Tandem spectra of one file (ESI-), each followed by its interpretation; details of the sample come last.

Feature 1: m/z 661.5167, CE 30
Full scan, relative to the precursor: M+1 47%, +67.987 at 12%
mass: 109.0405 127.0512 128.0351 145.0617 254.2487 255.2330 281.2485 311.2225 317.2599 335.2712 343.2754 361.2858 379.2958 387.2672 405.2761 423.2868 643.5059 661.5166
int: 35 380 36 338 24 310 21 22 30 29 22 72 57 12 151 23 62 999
Neutral losses: H2O to 643.5059. Ion formula probably C39H69N2O6-. Eluted at 588 s.

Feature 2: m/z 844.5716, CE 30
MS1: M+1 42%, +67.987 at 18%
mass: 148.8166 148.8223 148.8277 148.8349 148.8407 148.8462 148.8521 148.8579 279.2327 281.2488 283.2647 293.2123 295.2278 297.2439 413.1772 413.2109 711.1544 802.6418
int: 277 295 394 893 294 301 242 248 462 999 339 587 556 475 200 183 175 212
Main product ions: 297.2439 C18H33O3-, 295.2278 C18H31O3-, 293.2123 C18H29O3-, 283.2647 C18H35O2-, 281.2488 C18H33O2-, 279.2327 C18H31O2-. Likely the lipid PC 36:3;O (C44H82NO9P, [M+HCOO]-). Eluted at 585 s.

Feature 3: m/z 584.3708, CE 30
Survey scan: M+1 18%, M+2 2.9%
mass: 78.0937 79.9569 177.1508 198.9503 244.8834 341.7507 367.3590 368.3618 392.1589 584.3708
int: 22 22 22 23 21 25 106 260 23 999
Ion formula probably C32H55O7S-. The selected precursor is its M+1 isotope peak. Eluted at 592 s.

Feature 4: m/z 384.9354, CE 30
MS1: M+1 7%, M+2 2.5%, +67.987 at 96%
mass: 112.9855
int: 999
Likely inorganic or metal-containing ion. Eluted at 586 s.

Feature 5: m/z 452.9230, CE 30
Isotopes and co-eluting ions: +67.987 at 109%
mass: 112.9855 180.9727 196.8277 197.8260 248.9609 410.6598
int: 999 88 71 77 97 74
Likely inorganic or metal-containing ion. Eluted at 591 s.

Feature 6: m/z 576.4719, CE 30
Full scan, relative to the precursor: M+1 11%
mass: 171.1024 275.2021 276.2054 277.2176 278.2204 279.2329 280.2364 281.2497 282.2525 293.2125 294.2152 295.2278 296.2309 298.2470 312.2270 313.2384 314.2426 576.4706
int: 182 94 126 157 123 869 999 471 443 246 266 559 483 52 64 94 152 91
Ion formula probably C36H63O5-. The selected precursor is its M+1 isotope peak. Eluted at 593 s.

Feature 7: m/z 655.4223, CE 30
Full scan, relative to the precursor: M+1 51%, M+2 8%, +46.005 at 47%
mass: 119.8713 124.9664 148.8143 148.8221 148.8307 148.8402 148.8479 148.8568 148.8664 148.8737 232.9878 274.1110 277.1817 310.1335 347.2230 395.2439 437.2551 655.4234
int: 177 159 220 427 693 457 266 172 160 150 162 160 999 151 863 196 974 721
Ion formula probably C39H59O8-. This spectrum alone may not be enough to confirm it. Eluted at 584 s.

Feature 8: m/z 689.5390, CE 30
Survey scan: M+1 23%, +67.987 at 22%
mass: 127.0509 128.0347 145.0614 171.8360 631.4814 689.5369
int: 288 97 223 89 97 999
C41H71N2O6-; most likely C41H72N2O6 as [M-H]-. No structure assigned. The selected precursor is its M+2 isotope peak. Eluted at 596 s.

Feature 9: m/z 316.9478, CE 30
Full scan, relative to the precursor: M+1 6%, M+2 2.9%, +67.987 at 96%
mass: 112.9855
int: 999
Likely inorganic or metal-containing ion. Eluted at 586 s.

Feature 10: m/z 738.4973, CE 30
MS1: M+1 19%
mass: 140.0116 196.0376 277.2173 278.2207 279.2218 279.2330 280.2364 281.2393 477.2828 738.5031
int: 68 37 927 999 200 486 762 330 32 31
Ion formula probably C41H71NO8P-. The selected precursor is its M+2 isotope peak. Eluted at 597 s.

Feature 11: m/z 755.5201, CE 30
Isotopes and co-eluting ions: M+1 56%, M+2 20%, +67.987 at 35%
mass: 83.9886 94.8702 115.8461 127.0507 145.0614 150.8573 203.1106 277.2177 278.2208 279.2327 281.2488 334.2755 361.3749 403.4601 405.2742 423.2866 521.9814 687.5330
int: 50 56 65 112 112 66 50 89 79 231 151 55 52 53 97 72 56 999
C42H72N2NaO8-; most likely C41H72N2O6 as [M-H+HCOONa]-. No structure assigned. Another ion of the same compound would help confirm this. Eluted at 592 s.

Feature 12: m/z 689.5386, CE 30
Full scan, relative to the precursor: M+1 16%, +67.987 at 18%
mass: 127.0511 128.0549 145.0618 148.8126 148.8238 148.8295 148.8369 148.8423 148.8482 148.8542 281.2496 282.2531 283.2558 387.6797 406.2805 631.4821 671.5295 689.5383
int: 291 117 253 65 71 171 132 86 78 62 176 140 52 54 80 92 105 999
Neutral losses: H2O to 671.5295. Ion formula probably C41H71N2O6-. The selected precursor is its M+2 isotope peak. Eluted at 589 s.

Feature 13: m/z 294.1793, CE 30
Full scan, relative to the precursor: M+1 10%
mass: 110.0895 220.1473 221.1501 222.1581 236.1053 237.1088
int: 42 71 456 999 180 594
Ion formula C17H25O4-; adduct and structure open. The selected precursor is its M+1 isotope peak. Eluted at 585 s.

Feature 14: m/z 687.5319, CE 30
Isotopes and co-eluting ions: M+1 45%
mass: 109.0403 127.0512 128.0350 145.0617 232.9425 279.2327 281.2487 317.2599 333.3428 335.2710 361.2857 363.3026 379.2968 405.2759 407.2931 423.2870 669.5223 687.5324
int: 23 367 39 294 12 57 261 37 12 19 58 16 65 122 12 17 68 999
Neutral losses: H2O to 669.5223. Ion formula probably C41H71N2O6-. Class: Carboxylic acids and derivatives. Eluted at 595 s.

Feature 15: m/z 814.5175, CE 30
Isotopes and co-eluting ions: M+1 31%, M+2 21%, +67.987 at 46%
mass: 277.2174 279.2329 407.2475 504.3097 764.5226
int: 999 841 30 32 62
Peaks explained: 279.2329 C18H31O2-, 277.2174 C18H29O2-. C44H78ClNO8P-; most likely C44H78NO8P as [M+Cl]-. No structure assigned. Class: Glycerophospholipids. Eluted at 594 s.

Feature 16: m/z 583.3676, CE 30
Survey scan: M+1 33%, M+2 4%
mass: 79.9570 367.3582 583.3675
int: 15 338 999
C32H55O7S-; most likely C32H56O7S as [M-H]-. No structure assigned. Eluted at 591 s.
Candidates for C32H56O7S [M-H]-, with the chance of each: CCCCCCCCCCCCCCCCCCCCCCCC(=O)OCCc1ccc(O)c(OS(=O)(=O)O)c1 (in silico) (0.11); CCCCCCCCCCCCCCCCCCCCCCCC(=O)OCCc1ccc(OS(=O)(=O)O)c(O)c1 (in silico) (0.03); none of these (0.86)

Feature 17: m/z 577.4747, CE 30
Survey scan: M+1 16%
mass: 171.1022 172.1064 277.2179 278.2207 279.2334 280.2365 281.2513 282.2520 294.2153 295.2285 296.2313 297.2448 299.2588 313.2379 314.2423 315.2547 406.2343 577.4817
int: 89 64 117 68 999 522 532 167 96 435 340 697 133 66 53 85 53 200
C36H63O5-; most likely C36H64O5 as [M-H]-. No structure assigned. The selected precursor is its M+2 isotope peak. Eluted at 587 s.

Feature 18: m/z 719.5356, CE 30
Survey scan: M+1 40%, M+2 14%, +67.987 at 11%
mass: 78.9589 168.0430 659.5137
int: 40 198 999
Neutral losses: C2H4O2 to 659.5137. Likely the lipid SM 32:1;O2 (C37H75N2O6P, [M+HCOO]-). Eluted at 594 s.

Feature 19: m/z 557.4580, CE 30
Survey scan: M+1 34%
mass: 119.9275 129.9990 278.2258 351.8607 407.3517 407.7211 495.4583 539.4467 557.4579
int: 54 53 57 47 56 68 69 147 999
Neutral losses: H2O to 539.4467. Ion formula probably C36H61O4-. Eluted at 585 s.
Candidates for C36H62O4 [M-H]-, with the chance of each: CCCCCC1C=CC2C(C=CC(CCCCCCCC(=O)O)C2CCCCCCCC(=O)O)C1CCCCC (0.20); CCCCCC1C=C2C(C=CC(CCCCCCCC(=O)O)C2CCCCCCCC(=O)O)CC1CCCCC (0.09); CCCCCCC1C=C2C(C=CC(CCCCCCCC(=O)O)C2CCCCCCCC(=O)O)CC1CCCC (0.04); CCCCCCC1C=CC2(CCCCCCC2C(=O)O)C(C=CCCCCCCCC(=O)O)C1CCCCCC (0.04); none of these (0.63)

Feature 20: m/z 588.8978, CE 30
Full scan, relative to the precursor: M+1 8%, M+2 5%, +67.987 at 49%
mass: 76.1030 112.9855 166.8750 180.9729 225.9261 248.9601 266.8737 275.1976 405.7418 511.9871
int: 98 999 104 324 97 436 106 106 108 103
Likely inorganic or metal-containing ion. Eluted at 587 s.

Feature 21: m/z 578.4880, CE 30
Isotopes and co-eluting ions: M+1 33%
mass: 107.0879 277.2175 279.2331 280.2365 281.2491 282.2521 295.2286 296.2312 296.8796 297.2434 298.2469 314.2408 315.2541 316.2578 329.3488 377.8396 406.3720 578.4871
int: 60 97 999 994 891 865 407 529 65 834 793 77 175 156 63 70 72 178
Ion formula C36H65O5-; adduct and structure open. The selected precursor is its M+1 isotope peak. Eluted at 594 s.

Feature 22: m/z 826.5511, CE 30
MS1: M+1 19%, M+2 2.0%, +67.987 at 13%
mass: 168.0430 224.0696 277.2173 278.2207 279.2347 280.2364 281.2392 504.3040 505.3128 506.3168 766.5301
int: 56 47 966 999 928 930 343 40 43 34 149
Neutral losses: C2H4O2 to 766.5301. Ion formula probably C45H79NO10P-. Class: Glycerophospholipids. The selected precursor is its M+2 isotope peak. Eluted at 592 s.

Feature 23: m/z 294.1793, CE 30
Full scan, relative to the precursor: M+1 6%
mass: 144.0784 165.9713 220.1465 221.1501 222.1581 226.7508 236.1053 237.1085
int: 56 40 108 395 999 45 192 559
Ion formula C17H25O4-; adduct and structure open. The selected precursor is its M+1 isotope peak. Eluted at 592 s.

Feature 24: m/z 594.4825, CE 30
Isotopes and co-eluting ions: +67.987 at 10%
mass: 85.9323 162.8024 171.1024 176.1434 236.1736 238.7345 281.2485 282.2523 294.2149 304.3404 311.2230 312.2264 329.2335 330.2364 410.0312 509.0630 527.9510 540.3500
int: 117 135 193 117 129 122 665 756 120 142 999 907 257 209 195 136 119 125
Ion formula C36H65O6-; adduct and structure open. The selected precursor is its M+1 isotope peak. Eluted at 585 s.

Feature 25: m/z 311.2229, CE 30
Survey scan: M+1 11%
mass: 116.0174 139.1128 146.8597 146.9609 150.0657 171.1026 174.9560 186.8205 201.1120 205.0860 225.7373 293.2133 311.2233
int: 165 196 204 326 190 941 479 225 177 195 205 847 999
Ion formula C18H31O4-; adduct and structure open. This scan alone may not settle the call. Eluted at 590 s.

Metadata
Species: Helicoverpa armigera
Instrument: Thermo Fusion Tribrid Orbitrap
Preparation in this study: Lipids extracted from whole larvae with MTBE/methanol/water (Matyash); reversed-phase UPLC, Orbitrap Fusion Tribrid, ESI positive and negative modes, MS1 120,000 resolution, data-dependent MS/MS.
Treatment: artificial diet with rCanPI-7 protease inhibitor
Method: negative mode
Medium: artificial diet
Time: mid response (12-24 h)
Material: whole larvae
Dataset: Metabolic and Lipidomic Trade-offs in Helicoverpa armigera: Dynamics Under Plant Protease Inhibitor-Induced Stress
